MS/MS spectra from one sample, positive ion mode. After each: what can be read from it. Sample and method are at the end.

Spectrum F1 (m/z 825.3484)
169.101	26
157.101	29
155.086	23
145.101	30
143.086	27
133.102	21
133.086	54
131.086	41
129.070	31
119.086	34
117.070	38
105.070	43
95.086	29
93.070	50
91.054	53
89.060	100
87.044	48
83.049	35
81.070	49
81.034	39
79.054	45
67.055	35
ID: Small ions: 169.101 C13H13+, 157.101 C12H13+, 155.086 C12H11+, 145.101 C11H13+, 143.086 C11H11+, 131.086 C10H11+, 129.070 C10H9+, 119.086 C9H11+, 117.070 C9H9+, 105.070 C8H9+, 95.086 C7H11+, 93.070 C7H9+, 91.054 C7H7+, 89.060 C4H9O2+, 87.044 C4H7O2+, 83.049 C5H7O+, 81.070 C6H9+, 81.034 C5H5O+, 79.054 C6H7+, 67.055 C5H7+. RT = 5.8 min

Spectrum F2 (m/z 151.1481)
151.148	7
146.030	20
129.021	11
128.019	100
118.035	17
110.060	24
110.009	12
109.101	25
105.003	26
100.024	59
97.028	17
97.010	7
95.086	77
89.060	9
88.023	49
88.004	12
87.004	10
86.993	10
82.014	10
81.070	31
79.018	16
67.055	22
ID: Composition C11H19+; not identified further. Some main peaks are unassigned, so the spectrum may be mixed. RT = 6.1 min

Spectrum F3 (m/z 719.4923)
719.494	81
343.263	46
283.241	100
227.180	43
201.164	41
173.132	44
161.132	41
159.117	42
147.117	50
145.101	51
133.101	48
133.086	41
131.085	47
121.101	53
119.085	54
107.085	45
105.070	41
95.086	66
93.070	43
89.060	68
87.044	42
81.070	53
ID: Tentative composition C36H72NaO12+. This ion alone may not settle the call. RT = 6.7 min.
Assigned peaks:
- 81.070: C6H9+
- 87.044: C4H7O2+
- 89.060: C4H9O2+
- 93.070: C7H9+
- 95.086: C7H11+
- 105.070: C8H9+
- 107.085: C8H11+
- 119.085: C9H11+
- 121.101: C9H13+
- 131.085: C10H11+
- 145.101: C11H13+
- 147.117: C11H15+
- 159.117: C12H15+
- 161.132: C12H17+
- 173.132: C13H17+
- 201.164: C15H21+
- 227.180: C17H23+
- 283.241: C21H31+
- 343.263: C23H35O2+
- 719.494: C36H72NaO12+ (precursor)

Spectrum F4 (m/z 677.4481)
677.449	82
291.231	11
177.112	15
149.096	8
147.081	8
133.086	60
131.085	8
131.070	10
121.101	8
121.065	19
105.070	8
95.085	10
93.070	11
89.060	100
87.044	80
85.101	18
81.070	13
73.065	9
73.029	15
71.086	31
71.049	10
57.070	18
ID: Small ions: 149.096 C10H13O+, 131.085 C10H11+, 131.070 C6H11O3+, 121.101 C9H13+, 121.065 C8H9O+, 105.070 C8H9+, 95.085 C7H11+, 93.070 C7H9+, 89.060 C4H9O2+, 87.044 C4H7O2+, 85.101 C6H13+, 81.070 C6H9+, 73.065 C4H9O+, 73.029 C3H5O2+, 71.086 C5H11+, 71.049 C4H7O+, 57.070 C4H9+. Formula candidates: C35H65O12+ (score 0.25, explains 100%); C36H61N4O8+ (score 0.11, explains 100%). RT = 6.9 min

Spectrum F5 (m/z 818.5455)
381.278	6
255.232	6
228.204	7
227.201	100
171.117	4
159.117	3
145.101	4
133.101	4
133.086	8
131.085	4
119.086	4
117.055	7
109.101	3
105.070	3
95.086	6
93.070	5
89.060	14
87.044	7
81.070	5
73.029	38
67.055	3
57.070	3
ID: Tentatively CCCCCCCCCCCC(=O)OCCOCCOCCOCCOCCOCCOCCOCCOCCOCCOCCOCCOCCC(=O)O or a related isomer (C39H76O16, [M+NH4]+). RT = 6.9 min.
Candidates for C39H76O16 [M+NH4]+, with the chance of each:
- CCCCCCCCCCCC(=O)OCCOCCOCCOCCOCCOCCOCCOCCOCCOCCOCCOCCOCCC(=O)O 20%
- CCCCCCCCCCCC(=O)OCCOCCOCCOCCOCCOCCOCCOCCOCCOCCOCCOCCOCC(=O)OC 19%
- something else 61%
Assigned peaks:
- 73.029: C3H5O2+
- 81.070: C6H9+
- 87.044: C4H7O2+
- 89.060: C4H9O2+
- 93.070: C7H9+
- 95.086: C7H11+
- 117.055: C5H9O3+
- 119.086: C9H11+
- 131.085: C10H11+
- 227.201: C14H27O2+
- 255.232: C16H31O2+
- 381.278: C26H37O2+

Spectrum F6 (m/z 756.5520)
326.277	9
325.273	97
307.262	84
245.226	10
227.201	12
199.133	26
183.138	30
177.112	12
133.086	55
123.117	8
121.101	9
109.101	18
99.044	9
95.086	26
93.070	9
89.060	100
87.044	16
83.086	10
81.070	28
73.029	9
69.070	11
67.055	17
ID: Small ions: 123.117 C9H15+, 121.101 C9H13+, 109.101 C8H13+, 99.044 C5H7O2+, 95.086 C7H11+, 93.070 C7H9+, 89.060 C4H9O2+, 87.044 C4H7O2+, 83.086 C6H11+, 81.070 C6H9+, 73.029 C3H5O2+, 69.070 C5H9+, 67.055 C5H7+. RT = 7.0 min

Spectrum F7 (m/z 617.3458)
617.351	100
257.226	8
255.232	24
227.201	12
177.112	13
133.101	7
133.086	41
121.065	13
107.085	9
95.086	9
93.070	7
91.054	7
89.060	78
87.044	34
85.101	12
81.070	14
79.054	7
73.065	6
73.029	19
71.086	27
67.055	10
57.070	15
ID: Small ions: 121.065 C8H9O+, 107.085 C8H11+, 95.086 C7H11+, 93.070 C7H9+, 91.054 C7H7+, 89.060 C4H9O2+, 87.044 C4H7O2+, 85.101 C6H13+, 81.070 C6H9+, 79.054 C6H7+, 73.065 C4H9O+, 73.029 C3H5O2+, 71.086 C5H11+, 67.055 C5H7+, 57.070 C4H9+. RT = 7.1 min

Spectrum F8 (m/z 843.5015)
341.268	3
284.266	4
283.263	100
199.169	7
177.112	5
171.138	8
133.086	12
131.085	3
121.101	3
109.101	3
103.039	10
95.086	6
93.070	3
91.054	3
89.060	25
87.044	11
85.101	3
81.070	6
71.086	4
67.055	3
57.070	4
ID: Small ions: 171.138 C10H19O2+, 103.039 C4H7O3+, 95.086 C7H11+, 89.060 C4H9O2+, 87.044 C4H7O2+, 81.070 C6H9+. RT = 7.8 min

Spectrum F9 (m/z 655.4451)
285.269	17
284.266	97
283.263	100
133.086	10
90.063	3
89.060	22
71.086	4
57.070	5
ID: Small ions: 89.060 C4H9O2+. RT = 7.9 min

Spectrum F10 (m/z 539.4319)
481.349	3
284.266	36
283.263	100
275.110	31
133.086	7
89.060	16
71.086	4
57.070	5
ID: Small ions: 89.060 C4H9O2+. RT = 8.0 min

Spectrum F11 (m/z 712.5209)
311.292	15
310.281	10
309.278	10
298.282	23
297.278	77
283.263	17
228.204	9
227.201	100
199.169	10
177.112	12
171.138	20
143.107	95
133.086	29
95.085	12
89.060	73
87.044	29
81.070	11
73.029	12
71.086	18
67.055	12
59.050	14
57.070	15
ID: [M+NH4]+ of C36H70O12; probably CCCCCCCCCCCC(=O)OCCOCCOCCOCCOCCOCCOCCOCCOCCOC(=O)CCCCC or a near isomer. RT = 8.1 min.
Candidates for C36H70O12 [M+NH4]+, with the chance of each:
- CCCCCCCCCCCC(=O)OCCOCCOCCOCCOCCOCCOCCOCCOCCOC(=O)CCCCC 72%
- something else 28%
Assigned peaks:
- 57.070: C4H9+
- 59.050: C3H7O+
- 67.055: C5H7+
- 71.086: C5H11+
- 73.029: C3H5O2+
- 81.070: C6H9+
- 87.044: C4H7O2+
- 89.060: C4H9O2+
- 95.085: C7H11+
- 143.107: C8H15O2+
- 171.138: C10H19O2+
- 199.169: C12H23O2+
- 227.201: C14H27O2+
- 283.263: C18H35O2+
- 297.278: C19H37O2+
- 309.278: C20H37O2+

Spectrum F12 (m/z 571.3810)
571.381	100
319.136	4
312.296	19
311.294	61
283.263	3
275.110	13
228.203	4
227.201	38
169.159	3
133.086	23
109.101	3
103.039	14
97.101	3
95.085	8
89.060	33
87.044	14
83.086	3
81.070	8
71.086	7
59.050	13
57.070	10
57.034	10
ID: Tentative composition C29H56NaO9+. RT = 8.2 min.
Assigned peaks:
- 57.034: C3H5O+
- 57.070: C4H9+
- 59.050: C3H7O+
- 71.086: C5H11+
- 81.070: C6H9+
- 83.086: C6H11+
- 87.044: C4H7O2+
- 89.060: C4H9O2+
- 95.085: C7H11+
- 97.101: C7H13+
- 103.039: C4H7O3+
- 109.101: C8H13+
- 169.159: C11H21O+
- 227.201: C14H27O2+
- 275.110: C10H20NaO7+
- 283.263: C18H35O2+
- 311.294: C20H39O2+
- 319.136: C12H24NaO8+
- 571.381: C29H56NaO9+ (precursor)

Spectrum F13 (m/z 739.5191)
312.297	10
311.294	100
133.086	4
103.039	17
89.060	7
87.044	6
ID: [M+H]+ of C38H74O13; probably CCCCCCCCCCCCCCCCCC(=O)OCCOCCOCCOCCOCCOCCOCCOCCOCCOCC(=O)O or a near isomer. Class: Carboxylic acids and derivatives. RT = 8.4 min.
Candidates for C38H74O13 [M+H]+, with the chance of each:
- CCCCCCCCCCCCCCCCCC(=O)OCCOCCOCCOCCOCCOCCOCCOCCOCCOCC(=O)O 74%
- something else 26%
Assigned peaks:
- 87.044: C4H7O2+
- 89.060: C4H9O2+
- 103.039: C4H7O3+
- 311.294: C20H39O2+

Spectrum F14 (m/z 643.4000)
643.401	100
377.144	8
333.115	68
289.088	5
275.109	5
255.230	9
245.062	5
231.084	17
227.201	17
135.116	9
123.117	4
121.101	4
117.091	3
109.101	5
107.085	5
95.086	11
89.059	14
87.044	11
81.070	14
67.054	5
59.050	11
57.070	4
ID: Small ions: 135.116 C10H15+, 123.117 C9H15+, 121.101 C9H13+, 117.091 C6H13O2+, 109.101 C8H13+, 107.085 C8H11+, 95.086 C7H11+, 89.059 C4H9O2+, 87.044 C4H7O2+, 81.070 C6H9+, 67.054 C5H7+, 59.050 C3H7O+, 57.070 C4H9+. RT = 8.4 min

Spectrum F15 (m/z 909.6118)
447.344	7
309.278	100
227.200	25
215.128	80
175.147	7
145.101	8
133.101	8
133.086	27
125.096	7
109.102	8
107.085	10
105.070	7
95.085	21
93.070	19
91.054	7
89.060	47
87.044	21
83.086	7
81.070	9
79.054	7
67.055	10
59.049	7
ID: Small ions: 145.101 C11H13+, 125.096 C8H13O+, 109.102 C8H13+, 107.085 C8H11+, 105.070 C8H9+, 95.085 C7H11+, 93.070 C7H9+, 91.054 C7H7+, 89.060 C4H9O2+, 87.044 C4H7O2+, 83.086 C6H11+, 81.070 C6H9+, 79.054 C6H7+, 67.055 C5H7+, 59.049 C3H7O+. RT = 8.4 min

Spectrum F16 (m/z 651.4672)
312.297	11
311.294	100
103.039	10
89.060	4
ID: Tentatively CCCCCCCCCCCCCCCCCC(=O)OCCOCCOCCOCCOCCOCCOCCOCC(=O)O or a related isomer (C34H66O11, [M+H]+). RT = 8.5 min.
Candidates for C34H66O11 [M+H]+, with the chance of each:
- CCCCCCCCCCCCCCCCCC(=O)OCCOCCOCCOCCOCCOCCOCCOCC(=O)O 64%
- something else 36%
Assigned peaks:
- 103.039: C4H7O3+
- 311.294: C20H39O2+

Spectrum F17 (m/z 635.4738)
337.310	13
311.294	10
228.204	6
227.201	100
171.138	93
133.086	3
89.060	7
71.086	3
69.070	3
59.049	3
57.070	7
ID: Tentative composition C34H67O10+. RT = 8.6 min.
Candidates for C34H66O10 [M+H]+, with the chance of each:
- CCCCCCCCCCCC(=O)OCCOCCOCCOCCOCCOCCOCCOC(=O)CCCCCCC 44%
- something else 56%
Assigned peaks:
- 57.070: C4H9+
- 171.138: C10H19O2+
- 227.201: C14H27O2+
- 311.294: C20H39O2+
- 337.310: C22H41O2+

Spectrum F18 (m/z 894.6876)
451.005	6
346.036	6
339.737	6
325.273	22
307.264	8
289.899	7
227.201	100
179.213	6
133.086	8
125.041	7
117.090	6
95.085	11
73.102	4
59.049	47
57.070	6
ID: Small ions: 95.085 C7H11+, 59.049 C3H7O+, 57.070 C4H9+. RT = 9.4 min

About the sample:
Source: Homo sapiens
Instrument: Q Exactive
Study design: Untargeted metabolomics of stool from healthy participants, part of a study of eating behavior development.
Material: stool
Extract: ethanol-water (9:1)
Clinical group: healthy
Method: C18 RP-UHPLC, Q Exactive, positive mode
Study: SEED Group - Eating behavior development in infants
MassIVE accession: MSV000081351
